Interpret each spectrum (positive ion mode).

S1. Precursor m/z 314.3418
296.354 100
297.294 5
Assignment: Best ion formula, uncertain: C20H44NO+. Much of the strong signal is not assigned to this ion. Observed at 2873 s.

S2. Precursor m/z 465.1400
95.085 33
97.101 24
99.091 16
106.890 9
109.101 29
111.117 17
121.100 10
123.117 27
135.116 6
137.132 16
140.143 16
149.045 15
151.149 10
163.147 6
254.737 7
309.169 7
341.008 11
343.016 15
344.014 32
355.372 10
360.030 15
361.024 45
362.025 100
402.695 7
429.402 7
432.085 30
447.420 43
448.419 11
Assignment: By mass alone: 163.147 C12H19+, 151.149 C11H19+, 140.143 C9H18N+, 137.132 C10H17+, 135.116 C10H15+, 123.117 C9H15+, 111.117 C8H15+, 109.101 C8H13+, 99.091 C5H11N2+, 97.101 C7H13+, 95.085 C7H11+. No confident formula. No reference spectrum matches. Observed at 2971 s.

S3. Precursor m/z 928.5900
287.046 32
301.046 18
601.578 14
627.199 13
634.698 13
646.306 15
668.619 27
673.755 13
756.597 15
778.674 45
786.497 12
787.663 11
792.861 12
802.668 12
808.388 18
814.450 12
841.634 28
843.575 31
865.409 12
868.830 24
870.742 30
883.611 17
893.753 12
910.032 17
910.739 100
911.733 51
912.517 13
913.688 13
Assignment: Best ion formula, uncertain: C49H87NO13P+. Much of the strong signal is not assigned to this ion. Observed at 2979 s.

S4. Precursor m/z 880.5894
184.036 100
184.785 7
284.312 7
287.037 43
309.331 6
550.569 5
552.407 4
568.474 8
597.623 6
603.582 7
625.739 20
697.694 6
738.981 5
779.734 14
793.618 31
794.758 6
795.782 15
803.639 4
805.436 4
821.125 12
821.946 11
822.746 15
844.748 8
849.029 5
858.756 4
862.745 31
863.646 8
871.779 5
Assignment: Best ion formula, uncertain: C45H87NO13P+. Observed at 2980 s.

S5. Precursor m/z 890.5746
267.228 4
581.388 2
623.600 23 C43H77NO+•
624.582 100
625.577 3
630.689 5
791.674 2
803.607 5
805.705 6
806.801 3
818.779 3
827.569 4
830.653 3
831.584 3
832.621 4
836.928 3
858.683 52
859.503 3
872.202 3
872.839 13
873.849 7
Assignment: Best ion formula, uncertain: C46H85NO13P+. Observed at 2889 s.

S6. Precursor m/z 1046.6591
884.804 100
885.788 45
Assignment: Best ion formula, uncertain: C52H97NNaO18+. This scan alone may not settle the call. Observed at 2949 s.

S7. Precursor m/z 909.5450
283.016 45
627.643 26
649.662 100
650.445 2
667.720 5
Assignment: Best ion formula, uncertain: C47H83NaO13P+. Much of the strong signal is not assigned to this ion. Observed at 2884 s.

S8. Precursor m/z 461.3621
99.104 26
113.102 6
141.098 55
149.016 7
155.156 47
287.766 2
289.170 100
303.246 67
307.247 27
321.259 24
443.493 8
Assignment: Best ion formula, uncertain: C29H49O4+. This scan alone may not settle the call. Much of the strong signal is not assigned to this ion. Observed at 2942 s.

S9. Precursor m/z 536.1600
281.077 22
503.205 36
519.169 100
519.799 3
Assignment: Likely siloxane background ion. This scan alone may not settle the call. Observed at 2847 s.

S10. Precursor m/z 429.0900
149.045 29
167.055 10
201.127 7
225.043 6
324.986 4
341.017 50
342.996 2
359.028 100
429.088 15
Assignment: Likely siloxane background ion. Observed at 2965 s.

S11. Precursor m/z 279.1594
109.101 3
137.095 2
149.023 100 C8H5O3+
261.067 3
261.221 2
Assignment: [M+H]+ of C16H22O4; a weak lead is Dibutyl phthalate, CCCCOC(=O)c1ccccc1C(=O)OCCCC or something close to it. Observed at 2902 s.
Ranked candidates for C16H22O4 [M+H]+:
Dibutyl phthalate, CCCCOC(=O)c1ccccc1C(=O)OCCCC 52%
Diisobutyl phthalate, CC(C)COC(=O)c1ccccc1C(=O)OCC(C)C 7%
MEHP, CCCCC(CC)COC(=O)c1ccccc1C(=O)O 5%
not listed 36%

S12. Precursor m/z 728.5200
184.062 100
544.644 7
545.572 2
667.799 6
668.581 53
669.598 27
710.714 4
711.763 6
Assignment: Best ion formula, uncertain: C40H75NO8P+. This scan alone may not settle the call. Observed at 2935 s.

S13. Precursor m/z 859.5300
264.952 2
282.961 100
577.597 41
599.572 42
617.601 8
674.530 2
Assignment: Ion C43H81NaO13P+, likely [M+Na]+ of C43H81O13P; structure open. Likely class: Glycerophospholipids. This scan alone may not settle the call. Observed at 2932 s.

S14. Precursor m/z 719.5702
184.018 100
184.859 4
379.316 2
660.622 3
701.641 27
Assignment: Best ion formula, uncertain: C39H80N2O7P+. Observed at 2929 s.

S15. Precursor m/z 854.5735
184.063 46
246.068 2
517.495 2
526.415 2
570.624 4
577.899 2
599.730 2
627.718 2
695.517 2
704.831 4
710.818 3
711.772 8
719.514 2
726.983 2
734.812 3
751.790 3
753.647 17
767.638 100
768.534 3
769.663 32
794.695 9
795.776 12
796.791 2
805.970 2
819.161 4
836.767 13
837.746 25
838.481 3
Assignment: Best ion formula, uncertain: C50H81NO8P+. This scan alone may not settle the call. Much of the strong signal is not assigned to this ion. Observed at 2922 s.

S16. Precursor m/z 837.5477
93.070 2
95.085 4
109.101 3
121.101 2
135.116 3
146.981 100
184.073 22 C9H12O4+•
185.078 3
207.997 3
219.211 2
227.199 12 C14H27O2+
228.205 3
237.220 4
439.218 6
547.469 41 C35H63O4+
569.452 60 C30H66O7P+
654.612 7
693.445 11
752.520 3
Assignment: Best ion formula, uncertain: C43H82O13P+. Another ion of the same compound would help confirm this. Observed at 2938 s.

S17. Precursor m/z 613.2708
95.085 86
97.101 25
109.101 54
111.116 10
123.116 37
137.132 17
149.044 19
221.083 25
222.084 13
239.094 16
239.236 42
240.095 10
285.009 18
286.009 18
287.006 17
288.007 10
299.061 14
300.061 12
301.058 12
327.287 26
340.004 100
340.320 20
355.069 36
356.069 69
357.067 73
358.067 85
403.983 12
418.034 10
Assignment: By mass alone: 137.132 C10H17+, 123.116 C9H15+, 111.116 C8H15+, 109.101 C8H13+, 97.101 C7H13+, 95.085 C7H11+. No confident formula. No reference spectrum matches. Observed at 2844 s.

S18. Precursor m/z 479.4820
95.085 46 C7H11+
97.101 75 C7H13+
107.085 4
109.101 100 C8H13+
111.117 78 C8H15+
121.101 5 C9H13+
123.117 71 C9H15+
125.132 35 C9H17+
127.111 16 C8H15O+
135.116 5 C10H15+
137.132 45 C10H17+
139.148 8 C10H19+
140.143 9
141.127 3
149.132 13 C11H17+
151.148 60 C11H19+
153.163 4 C11H21+
163.148 4 C12H19+
165.163 20 C12H21+
177.163 5 C13H21+
179.179 9 C13H23+
191.179 13 C14H23+
193.194 12 C14H25+
205.194 2
207.210 4 C15H27+
221.226 2
233.226 4 C17H29+
235.241 3
Assignment: Best ion formula, uncertain: C32H63O2+. This scan alone may not settle the call. Observed at 2851 s.

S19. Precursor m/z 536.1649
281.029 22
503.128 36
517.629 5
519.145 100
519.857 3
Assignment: Likely siloxane background ion. This scan alone may not settle the call. Observed at 2910 s.

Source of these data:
Organism or sample type: Homo sapiens
MS platform: LTQ Orbitrap Velos
Study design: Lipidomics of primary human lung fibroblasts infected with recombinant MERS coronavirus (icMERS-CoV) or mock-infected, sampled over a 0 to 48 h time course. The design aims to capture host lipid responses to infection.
Run details: treatment: icMERS-CoV infection; time: 0 h; material: primary lung fibroblasts; method: lipidomics LC-MS/MS, HSST3 column, positive mode
Dataset: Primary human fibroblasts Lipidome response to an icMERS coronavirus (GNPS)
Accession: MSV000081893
